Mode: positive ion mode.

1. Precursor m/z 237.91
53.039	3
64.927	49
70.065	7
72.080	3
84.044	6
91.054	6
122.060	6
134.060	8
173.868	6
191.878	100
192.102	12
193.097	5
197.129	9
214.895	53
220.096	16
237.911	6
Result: Likely inorganic or metal-containing ion. (p = 0.80). RT = 4.7 min

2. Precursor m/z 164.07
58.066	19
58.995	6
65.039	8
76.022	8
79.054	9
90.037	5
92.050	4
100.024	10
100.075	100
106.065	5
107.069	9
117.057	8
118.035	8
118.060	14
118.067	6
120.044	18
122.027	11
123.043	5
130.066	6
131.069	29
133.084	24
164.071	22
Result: Fragments with one fitting formula: 100.075 C5H10NO+, 79.054 C6H7+, 65.039 C5H5+, 58.066 C3H8N+. RT = 4.7 min

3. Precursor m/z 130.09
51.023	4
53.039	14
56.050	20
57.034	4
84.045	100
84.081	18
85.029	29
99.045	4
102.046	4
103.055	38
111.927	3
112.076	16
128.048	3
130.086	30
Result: No annotation. RT = 4.8 min

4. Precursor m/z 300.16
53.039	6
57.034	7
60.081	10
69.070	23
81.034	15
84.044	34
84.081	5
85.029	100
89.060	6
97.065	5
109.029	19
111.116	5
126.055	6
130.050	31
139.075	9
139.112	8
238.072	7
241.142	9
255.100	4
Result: Fragments with one fitting formula: 130.050 C5H8NO3+, 126.055 C6H8NO2+, 111.116 C8H15+, 109.029 C6H5O2+, 97.065 C6H9O+, 89.060 C4H9O2+, 85.029 C4H5O2+, 84.081 C5H10N+, 84.044 C4H6NO+, 81.034 C5H5O+, 69.070 C5H9+, 60.081 C3H10N+, 57.034 C3H5O+, 53.039 C4H5+. RT = 4.8 min

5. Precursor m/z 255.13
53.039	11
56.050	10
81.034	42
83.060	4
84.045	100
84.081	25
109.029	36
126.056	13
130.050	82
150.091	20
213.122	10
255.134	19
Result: Fragments with one fitting formula: 130.050 C5H8NO3+, 84.081 C5H10N+, 84.045 C4H6NO+, 56.050 C3H6N+, 53.039 C4H5+. RT = 4.8 min

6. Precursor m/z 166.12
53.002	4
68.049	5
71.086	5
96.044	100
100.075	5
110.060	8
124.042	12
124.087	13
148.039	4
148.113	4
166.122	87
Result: Fragments with one fitting formula: 124.087 C6H10N3+, 100.075 C5H10NO+. RT = 4.8 min

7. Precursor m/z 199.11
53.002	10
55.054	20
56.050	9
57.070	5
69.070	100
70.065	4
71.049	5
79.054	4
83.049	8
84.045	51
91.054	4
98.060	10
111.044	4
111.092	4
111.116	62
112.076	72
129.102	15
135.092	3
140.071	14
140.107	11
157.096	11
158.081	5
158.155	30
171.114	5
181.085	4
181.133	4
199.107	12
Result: Fragments with one fitting formula: 140.107 C8H14NO+, 111.116 C8H15+, 83.049 C5H7O+, 71.049 C4H7O+, 69.070 C5H9+, 56.050 C3H6N+, 55.054 C4H7+. RT = 4.8 min

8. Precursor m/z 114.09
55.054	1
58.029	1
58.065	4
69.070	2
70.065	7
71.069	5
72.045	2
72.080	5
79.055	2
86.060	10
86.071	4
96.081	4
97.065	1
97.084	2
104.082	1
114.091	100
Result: Fragments with one fitting formula: 97.065 C6H9O+, 96.081 C6H10N+, 86.071 C3H8N3+, 86.060 C4H8NO+, 72.080 C4H10N+, 72.045 C3H6NO+, 70.065 C4H8N+, 69.070 C5H9+, 58.065 C3H8N+, 58.029 C2H4NO+, 55.054 C4H7+. RT = 4.8 min

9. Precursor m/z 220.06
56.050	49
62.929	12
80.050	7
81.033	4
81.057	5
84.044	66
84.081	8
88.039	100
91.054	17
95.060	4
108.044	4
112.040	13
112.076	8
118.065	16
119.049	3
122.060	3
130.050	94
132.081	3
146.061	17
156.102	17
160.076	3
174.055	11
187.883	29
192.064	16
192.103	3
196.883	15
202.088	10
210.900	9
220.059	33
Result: Fragments with one fitting formula: 130.050 C5H8NO3+, 118.065 C8H8N+, 112.076 C6H10NO+, 91.054 C7H7+, 88.039 C3H6NO2+, 84.081 C5H10N+, 84.044 C4H6NO+, 80.050 C5H6N+, 56.050 C3H6N+. RT = 4.8 min

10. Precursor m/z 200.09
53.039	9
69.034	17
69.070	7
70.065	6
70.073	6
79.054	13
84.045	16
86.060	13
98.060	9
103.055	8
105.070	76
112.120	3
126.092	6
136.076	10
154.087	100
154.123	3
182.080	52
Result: Fragments with one fitting formula: 154.087 C8H12NO2+, 136.076 C8H10NO+, 98.060 C5H8NO+, 86.060 C4H8NO+, 84.045 C4H6NO+, 79.054 C6H7+, 70.065 C4H8N+, 69.070 C5H9+, 69.034 C4H5O+. RT = 4.8 min

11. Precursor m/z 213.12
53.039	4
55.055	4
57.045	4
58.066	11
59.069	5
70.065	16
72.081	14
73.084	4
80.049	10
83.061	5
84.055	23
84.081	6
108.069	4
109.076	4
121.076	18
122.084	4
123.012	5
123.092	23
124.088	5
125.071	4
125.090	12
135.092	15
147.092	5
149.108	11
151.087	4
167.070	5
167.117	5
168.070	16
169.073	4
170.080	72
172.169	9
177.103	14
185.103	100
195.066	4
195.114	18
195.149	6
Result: Fragments with one fitting formula: 84.081 C5H10N+, 72.081 C4H10N+, 70.065 C4H8N+, 58.066 C3H8N+. RT = 4.8 min

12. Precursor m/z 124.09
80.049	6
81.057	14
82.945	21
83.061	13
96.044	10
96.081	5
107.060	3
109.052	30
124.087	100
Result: No annotation. RT = 4.8 min

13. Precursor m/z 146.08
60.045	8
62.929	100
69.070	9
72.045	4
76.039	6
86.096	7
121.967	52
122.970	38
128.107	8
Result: Fragments with one fitting formula: 86.096 C5H12N+, 76.039 C2H6NO2+, 69.070 C5H9+, 60.045 C2H6NO+. RT = 4.8 min

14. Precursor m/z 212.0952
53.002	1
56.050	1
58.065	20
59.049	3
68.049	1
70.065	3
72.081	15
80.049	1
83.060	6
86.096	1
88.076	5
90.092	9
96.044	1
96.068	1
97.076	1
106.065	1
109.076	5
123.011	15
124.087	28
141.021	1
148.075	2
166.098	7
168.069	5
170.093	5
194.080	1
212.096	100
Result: Fragments with one fitting formula: 124.087 C6H10N3+, 109.076 C6H9N2+, 90.092 C4H12NO+, 88.076 C4H10NO+, 83.060 C4H7N2+, 72.081 C4H10N+, 70.065 C4H8N+, 59.049 C3H7O+, 58.065 C3H8N+. RT = 4.8 min

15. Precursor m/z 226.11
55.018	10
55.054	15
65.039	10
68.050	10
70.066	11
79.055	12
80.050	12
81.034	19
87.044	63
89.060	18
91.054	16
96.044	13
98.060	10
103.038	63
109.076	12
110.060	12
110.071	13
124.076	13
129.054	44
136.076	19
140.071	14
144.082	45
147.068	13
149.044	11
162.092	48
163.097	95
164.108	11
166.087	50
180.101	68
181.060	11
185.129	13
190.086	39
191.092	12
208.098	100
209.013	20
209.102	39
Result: Fragments with one fitting formula: 163.097 C7H15O4+, 109.076 C6H9N2+, 91.054 C7H7+, 89.060 C4H9O2+, 80.050 C5H6N+, 79.055 C6H7+, 70.066 C4H8N+, 68.050 C4H6N+, 65.039 C5H5+, 55.054 C4H7+. RT = 4.9 min

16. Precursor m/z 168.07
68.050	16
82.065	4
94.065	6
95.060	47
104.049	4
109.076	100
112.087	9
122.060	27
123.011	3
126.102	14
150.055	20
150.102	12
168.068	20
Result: Fragments with one fitting formula: 109.076 C6H9N2+, 95.060 C5H7N2+, 94.065 C6H8N+. RT = 4.9 min

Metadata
Organism or sample type: Homo sapiens
Acquired on: Q Exactive
Preparation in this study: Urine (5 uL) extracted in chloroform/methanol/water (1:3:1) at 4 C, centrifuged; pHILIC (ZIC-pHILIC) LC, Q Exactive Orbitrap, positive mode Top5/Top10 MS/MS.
Smoking: Smoker
Method: pHILIC, Q Exactive, positive mode MS/MS
Clinical group: resistant hypertension patients
Extract: chloroform/methanol/water (1:3:1)
Material: urine
Title: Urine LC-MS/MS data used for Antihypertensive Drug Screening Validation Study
